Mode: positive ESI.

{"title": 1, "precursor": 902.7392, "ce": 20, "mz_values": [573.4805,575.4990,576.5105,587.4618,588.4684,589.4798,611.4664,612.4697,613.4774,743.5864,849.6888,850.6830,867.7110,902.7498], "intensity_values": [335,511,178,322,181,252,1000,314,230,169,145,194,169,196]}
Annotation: Composition C55H100NO8+; not identified further. This scan alone may not settle the call. tR 355 s.

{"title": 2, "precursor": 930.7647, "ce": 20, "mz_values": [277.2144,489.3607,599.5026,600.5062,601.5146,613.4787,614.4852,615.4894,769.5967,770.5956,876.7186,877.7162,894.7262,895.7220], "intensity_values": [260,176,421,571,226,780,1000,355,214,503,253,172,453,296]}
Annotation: Composition C57H102NO8+; not identified further. The selected precursor is its M+2 isotope peak. tR 355 s.

{"title": 3, "precursor": 854.6843, "ce": 20, "mz_values": [121.0983,161.1317,165.1727,175.1487,184.0734,221.1524,229.1960,257.2431,397.3849,398.3870,557.4161,558.4182,599.5092,600.5298], "intensity_values": [92,69,74,81,206,66,91,71,1000,293,128,72,135,78], "label": ["","C12H17+","","C13H19+","C9H12O4+•","C14H21O2+","C17H25+","","C29H49+","","","C34H56NO5+","",""]}
Annotation: Ion C53H92NO7+, likely [M+NH4]+ of C53H88O7; structure open. (p = 0.86). tR 355 s.
Ranked candidates for C53H88O7 [M+NH4]+: CCCCCC=CCC=CCCCCCCCC(=O)OCC1OC(OC2CCC3(C)C(=CCC4C3CCC3(C)C(C(C)CCC(CC)C(C)C)CCC43)C2)C(O)C(O)C1=O (in silico) 0.15 | CCCCCCC=CCC=CCCCCCCCC(=O)OCC1OC(OC2CCC3(C)C(=CCC4C3CCC3(C)C(C(C)C=CC(C)C(C)C)CCC43)C2)C(O)C(O)C1O 0.08 | none of these 0.77

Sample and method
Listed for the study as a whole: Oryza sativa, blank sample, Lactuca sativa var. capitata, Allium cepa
Mass spectrometer: Waters Xevo G2 Q-Tof
This injection: tissue: seed; cultivar: Masshokutou; organism: Glycine max; bio material: MAFF:JP27603; biomaterial provider: NARO Genebank
Study: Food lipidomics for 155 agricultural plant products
